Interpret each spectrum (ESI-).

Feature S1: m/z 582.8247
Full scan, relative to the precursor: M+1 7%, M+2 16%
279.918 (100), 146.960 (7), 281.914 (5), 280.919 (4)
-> Reads as inorganic or metal-containing ion. Elutes at 45 s. Energy setting: 30.

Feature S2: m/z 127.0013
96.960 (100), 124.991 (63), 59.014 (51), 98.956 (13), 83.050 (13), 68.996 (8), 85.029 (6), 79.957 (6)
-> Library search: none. Formula: undetermined. Small ions: 59.014 C2H3O2-. Elutes at 35 s. Energy setting: 30.

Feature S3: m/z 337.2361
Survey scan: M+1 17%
255.233 (100, C16H31O2-), 254.907 (33), 256.236 (21), 59.014 (20, C2H3O2-), 172.958 (16), 194.940 (15), 183.012 (14), 337.237 (13, C18H34NaO4- (precursor)), 241.217 (11, C15H29O2-), 61.988 (10)
-> Tentative composition C18H34NaO4-. Another ion of the same compound would help confirm this. Elutes at 668 s. Energy setting: 30.

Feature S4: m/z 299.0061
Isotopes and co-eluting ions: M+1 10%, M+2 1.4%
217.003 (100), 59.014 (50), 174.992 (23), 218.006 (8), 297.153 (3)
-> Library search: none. Ranked ion formulas (unconfirmed): C9H4FN4O7- (73% of fragment height). Small ions: 59.014 C2H3O2-. Elutes at 296 s. Energy setting: 30.

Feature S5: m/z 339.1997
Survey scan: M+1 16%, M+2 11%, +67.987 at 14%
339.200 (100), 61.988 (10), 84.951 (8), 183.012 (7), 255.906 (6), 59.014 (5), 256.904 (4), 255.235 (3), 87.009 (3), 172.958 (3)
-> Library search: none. Formula: undetermined. Small ions: 87.009 C3H3O3-, 59.014 C2H3O2-. Elutes at 167 s. Energy setting: 30.

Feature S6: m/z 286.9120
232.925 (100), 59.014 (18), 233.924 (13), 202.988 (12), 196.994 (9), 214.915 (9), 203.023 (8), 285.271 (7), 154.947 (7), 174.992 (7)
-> Reads as inorganic or metal-containing ion. Elutes at 585 s. Energy setting: 30.

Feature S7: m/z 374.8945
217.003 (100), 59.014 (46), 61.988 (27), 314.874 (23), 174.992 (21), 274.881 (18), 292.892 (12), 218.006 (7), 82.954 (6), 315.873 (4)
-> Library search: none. Formula: undetermined. Small ions: 59.014 C2H3O2-. The spectrum may be mixed. Elutes at 469 s. Energy setting: 30.

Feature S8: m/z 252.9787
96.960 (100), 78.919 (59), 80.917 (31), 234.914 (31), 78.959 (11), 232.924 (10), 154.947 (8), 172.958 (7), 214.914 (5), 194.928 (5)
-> Reads as inorganic or metal-containing ion. The spectrum may be mixed. Elutes at 11 s. Energy setting: 30.

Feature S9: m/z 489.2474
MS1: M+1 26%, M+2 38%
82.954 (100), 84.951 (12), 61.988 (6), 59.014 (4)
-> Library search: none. Ranked ion formulas (unconfirmed): C21H42ClO10- (60% of fragment height). Elutes at 326 s. Energy setting: 30.

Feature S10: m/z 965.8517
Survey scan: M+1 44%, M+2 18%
623.573 (100, C38H75N2O4-), 905.830 (76, C56H109N2O6-), 341.317 (73, C20H41N2O2-), 299.259 (56, C18H35O3-), 906.833 (47), 624.576 (39), 342.320 (12), 339.302 (11, C20H39N2O2-), 300.262 (9), 281.249 (6, C18H33O2-)
-> Tentative composition C58H113N2O8-. Elutes at 625 s. Energy setting: 30.
Candidates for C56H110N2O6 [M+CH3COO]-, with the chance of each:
  CCCCCCC(O)CCCCCCCCCCC(=O)NCCN(C(=O)CCCCCCCCCCC(O)CCCCCC)C(=O)CCCCCCCCCCC(O)CCCCCC (in silico): 0.13
  other: 0.87

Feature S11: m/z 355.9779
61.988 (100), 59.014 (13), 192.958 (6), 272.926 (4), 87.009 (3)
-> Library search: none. Ranked ion formulas (unconfirmed): C13H11BrNO6- (63% of fragment height). Small ions: 59.014 C2H3O2-. Elutes at 283 s. Energy setting: 30.

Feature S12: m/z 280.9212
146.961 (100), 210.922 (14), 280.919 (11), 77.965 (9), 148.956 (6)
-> [M-H]- of C2HF6NO4S2, probably O=S(=O)(NS(=O)(=O)C(F)(F)F)C(F)(F)F. The selected precursor is its M+1 isotope peak. Elutes at 44 s. Energy setting: 30.

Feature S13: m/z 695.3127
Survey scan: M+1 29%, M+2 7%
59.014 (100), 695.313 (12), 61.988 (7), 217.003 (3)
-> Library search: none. Ranked ion formulas (unconfirmed): C25H52N4O16P- (78% of fragment height); C36H47N4O8S- (72% of fragment height). Small ions: 59.014 C2H3O2-. Elutes at 314 s. Energy setting: 30.

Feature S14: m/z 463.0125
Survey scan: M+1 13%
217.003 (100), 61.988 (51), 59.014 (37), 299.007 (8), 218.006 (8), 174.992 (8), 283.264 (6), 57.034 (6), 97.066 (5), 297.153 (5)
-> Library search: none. Formula: undetermined. Small ions: 59.014 C2H3O2-, 57.034 C3H5O-. Elutes at 724 s. Energy setting: 30.

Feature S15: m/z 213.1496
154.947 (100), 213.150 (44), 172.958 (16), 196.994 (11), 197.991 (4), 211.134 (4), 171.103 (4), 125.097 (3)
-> Tentative composition C12H21O3-. Much of the strong signal is not assigned to this ion. The spectrum may be mixed. Elutes at 825 s. Energy setting: 30.

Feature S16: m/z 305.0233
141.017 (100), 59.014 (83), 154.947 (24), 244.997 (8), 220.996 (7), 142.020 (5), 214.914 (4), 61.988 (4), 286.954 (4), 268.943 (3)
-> Probably not a sample metabolite as such: salt cluster ion, C8H12O8Na3-. Elutes at 557 s. Energy setting: 30.

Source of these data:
MS platform: Thermo Q Exactive Orbitrap
Run type: blank
Study: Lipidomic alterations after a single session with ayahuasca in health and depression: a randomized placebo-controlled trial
